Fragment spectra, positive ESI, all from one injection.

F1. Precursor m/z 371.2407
[109.101, 999] = C8H13+
[371.243, 734] = C20H35O6+ (precursor)
[67.054, 599] = C5H7+
[125.096, 516] = C8H13O+
[97.101, 467] = C7H13+
[173.117, 385] = C9H17O3+ (loss of C11H18O3)
[229.143, 306] = C12H21O4+ (loss of C8H14O2)
[55.055, 296] = C4H7+
[107.085, 269] = C8H11+
[167.070, 266] = C9H11O3+
Assignment: Ion C20H35O6+, likely [M+H]+ of C20H34O6; structure open. tR 4.9 min.

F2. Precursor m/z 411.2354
[411.235, 999] = C22H35O7+ (precursor)
[240.159, 352]
[125.096, 99] = C8H13O+
[89.060, 83] = C4H9O2+
[241.162, 78]
[155.143, 77] = C10H19O+
[107.085, 76] = C8H11+
[81.070, 73] = C6H9+
[109.101, 73] = C8H13+
[99.044, 72] = C5H7O2+
Assignment: Tentative composition C22H35O7+. This ion alone may not settle the call. tR 5.0 min.

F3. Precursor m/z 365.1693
[365.169, 999] = C14H31NaO7P+ (precursor)
[265.081, 265] = C8H19NaO6P+ (loss of C6H12O)
[146.982, 234] = C2H5NaO4P+
[247.070, 137] = C8H17NaO5P+ (loss of C6H14O2)
[164.992, 43] = C2H7NaO5P+
[321.143, 32] = C12H27NaO6P+ (loss of C2H4O)
[203.044, 25] = C6H13NaO4P+ (loss of C8H18O3)
[221.055, 20] = C6H15NaO5P+ (loss of C8H16O2)
[141.089, 17] = C6H14NaO2+
[266.084, 13]
Assignment: [M+Na]+ of C14H31O7P, probably bis(2-butoxyethyl) 2-hydroxyethyl phosphate, CCCCOCCOP(=O)(OCCO)OCCOCCCC. tR 5.0 min.
Possible structures for C14H31O7P [M+Na]+ (probability): 0.74 bis(2-butoxyethyl) 2-hydroxyethyl phosphate, CCCCOCCOP(=O)(OCCO)OCCOCCCC; 0.26 other

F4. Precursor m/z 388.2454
[243.099, 999] = C8H20O6P+ (loss of C8H19NO)
[343.187, 893] = C14H32O7P+ (loss of C2H7N)
[57.070, 431] = C4H9+
[143.010, 334] = C2H8O5P+
[101.096, 329] = C6H13O+
[83.085, 290] = C6H11+
[55.055, 229] = C4H7+
[98.984, 210] = H4O4P+
[298.237, 197]
[125.096, 191] = C8H13O+
Assignment: Ion C16H39NO7P+, likely [M+NH4]+ of C16H35O7P; structure open. tR 5.0 min.

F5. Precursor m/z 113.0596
[113.060, 999] = C6H9O2+ (precursor)
[69.034, 639] = C4H5O+ (loss of C2H4O)
[96.081, 68]
[79.054, 62]
[68.050, 52]
[69.070, 42] = C5H9+ (loss of CO2)
[70.065, 42]
[67.054, 38] = C5H7+ (loss of CH2O2)
[86.060, 30]
[70.029, 28]
Assignment: [M+H-H2O]+ of C6H10O3; best candidate, uncertain: (Hydroxyethyl)methacrylate, C=C(C)C(=O)OCCO. tR 5.0 min.
Possible structures for C6H10O3 [M+H-H2O]+ (probability): 0.67 (Hydroxyethyl)methacrylate, C=C(C)C(=O)OCCO; 0.33 other

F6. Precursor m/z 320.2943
[320.294, 999] = C21H38NO+ (precursor)
[91.054, 304] = C7H7+
[279.093, 148]
[228.232, 144] = C14H30NO+ (loss of C7H8)
[58.065, 76] = C3H8N+
[212.237, 54] = C14H30N+ (loss of C7H8O)
[95.085, 25] = C7H11+
[113.096, 23] = C7H13O+
[107.085, 23] = C8H11+
[280.097, 23]
Assignment: [M]+ of C21H38NO; a weak lead is benzyl-(5-hydroxydodecyl)-dimethylazanium, CCCCCCCC(O)CCCC[N+](C)(C)Cc1ccccc1 or something close to it. Class: Benzene and substituted derivatives. tR 5.0 min.

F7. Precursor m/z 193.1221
[161.060, 999]
[133.065, 550] = C9H9O+ (loss of C3H8O)
[105.070, 375] = C8H9+ (loss of C4H8O2)
[123.044, 323] = C7H7O2+ (loss of C5H10)
[193.122, 214] = C12H17O2+ (precursor)
[133.101, 180] = C10H13+ (loss of C2H4O2)
[135.117, 178] = C10H15+ (loss of C2H2O2)
[175.148, 161]
[147.117, 120] = C11H15+ (loss of CH2O2)
[93.070, 119] = C7H9+ (loss of C5H8O2)
Assignment: Ion formula C12H17O2+; adduct and structure open. tR 5.0 min.

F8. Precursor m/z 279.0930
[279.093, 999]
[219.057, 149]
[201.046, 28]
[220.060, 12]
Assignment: Tentative composition C18H16OP+. tR 5.0 min.

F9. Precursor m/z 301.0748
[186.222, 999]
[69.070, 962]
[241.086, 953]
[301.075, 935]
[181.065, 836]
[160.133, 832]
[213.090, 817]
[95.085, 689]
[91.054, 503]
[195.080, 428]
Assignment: Tentative composition C18H15NaOP+. This ion alone may not settle the call. tR 5.0 min.

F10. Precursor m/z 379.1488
[379.149, 999] = C14H29NaO8P+ (precursor)
[279.060, 487] = C8H17NaO7P+ (loss of C6H12O)
[146.982, 288] = C2H5NaO4P+
[321.143, 279] = C12H27NaO6P+ (loss of C2H2O2)
[178.971, 226] = C2H5NaO6P+
[203.044, 76] = C6H13NaO4P+ (loss of C8H16O4)
[221.055, 70] = C6H15NaO5P+ (loss of C8H14O3)
[141.089, 49] = C6H14NaO2+
[209.117, 34] = C12H17O3+ (loss of C2H12NaO5P)
[280.064, 26]
Assignment: Ion C14H29NaO8P+, likely [M+Na]+ of C14H29O8P; structure open. tR 5.0 min.
Possible structures for C14H29O8P [M+Na]+ (probability): 0.15 CCCCOCCOP(=O)(OCCOCCCC)OCC(=O)O (in silico); 0.03 2-bis(hexylperoxy)phosphoryloxyacetic acid, CCCCCCOOP(=O)(OCC(=O)O)OOCCCCCC; 0.82 other

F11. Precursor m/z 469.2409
[469.240, 999] = C24H37O9+ (precursor)
[125.096, 229] = C8H13O+
[189.112, 187] = C9H17O4+
[97.101, 184] = C7H13+
[225.111, 121]
[133.101, 101] = C10H13+
[227.128, 95] = C12H19O4+
[281.136, 84]
[83.085, 81] = C6H11+
[55.054, 69] = C4H7+
Assignment: Tentative composition C24H37O9+. tR 5.0 min.

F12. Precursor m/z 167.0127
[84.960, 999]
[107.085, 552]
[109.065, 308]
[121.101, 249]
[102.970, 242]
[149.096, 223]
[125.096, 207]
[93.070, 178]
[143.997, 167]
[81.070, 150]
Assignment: Reads as inorganic or metal-containing ion. A better scan would help confirm this. tR 5.0 min.

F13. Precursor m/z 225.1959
[225.196, 999] = C13H25N2O+ (precursor)
[100.112, 287] = C6H14N+ (loss of C7H11NO)
[207.138, 85]
[180.042, 63]
[83.085, 55] = C6H11+ (loss of C7H14N2O)
[143.118, 52] = C7H15N2O+ (loss of C6H10)
[99.044, 41]
[57.070, 37] = C4H9+ (loss of C9H16N2O)
[95.085, 35] = C7H11+ (loss of C6H14N2O)
[55.054, 33] = C4H7+ (loss of C9H18N2O)
Assignment: [M+H]+ of C13H24N2O; best candidate, uncertain: Dicyclohexylurea, O=C(NC1CCCCC1)NC1CCCCC1. tR 5.0 min.
Possible structures for C13H24N2O [M+H]+ (probability): 0.65 Dicyclohexylurea, O=C(NC1CCCCC1)NC1CCCCC1; 0.35 other

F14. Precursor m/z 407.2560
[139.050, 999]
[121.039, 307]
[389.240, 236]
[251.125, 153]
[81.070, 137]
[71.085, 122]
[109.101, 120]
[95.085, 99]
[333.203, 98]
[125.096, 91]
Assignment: By mass alone: 139.050 C6H7N2O2+, 125.096 C8H13O+, 109.101 C8H13+, 95.085 C7H11+, 81.070 C6H9+, 71.085 C5H11+. tR 5.0 min.

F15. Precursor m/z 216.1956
[62.060, 999] = C2H8NO+ (loss of C10H18O)
[199.169, 140] = C12H23O2+ (loss of NH3)
[216.196, 113] = C12H26NO2+ (precursor)
[71.086, 100] = C5H11+ (loss of C7H15NO2)
[95.085, 70] = C7H11+ (loss of C5H15NO2)
[85.101, 68] = C6H13+ (loss of C6H13NO2)
[57.070, 61] = C4H9+ (loss of C8H17NO2)
[155.143, 56] = C10H19O+ (loss of C2H7NO)
[81.070, 50] = C6H9+ (loss of C6H17NO2)
[198.185, 42] = C12H24NO+ (loss of H2O)
Assignment: [M+H]+ of C12H25NO2; best candidate, uncertain: NAE 10:0, CCCCCCCCCC(=O)NCCO. Class: Organonitrogen compounds. tR 5.0 min.
Possible structures for C12H25NO2 [M+H]+ (probability): 0.67 NAE 10:0, CCCCCCCCCC(=O)NCCO; 0.03 1-(2-hydroxyethylamino)dec-1-en-2-ol, CCCCCCCCC(O)=CNCCO; 0.30 other

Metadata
Source given for the study: built environment
Mass spectrometer: Q Exactive
Method: C18 positive ESI Q Exactive Plus
Surface location: floor_addIfOfficeOrLab
Extract: 50% ethanol
Setting: teaching building
Material: metal surface swab
Dataset: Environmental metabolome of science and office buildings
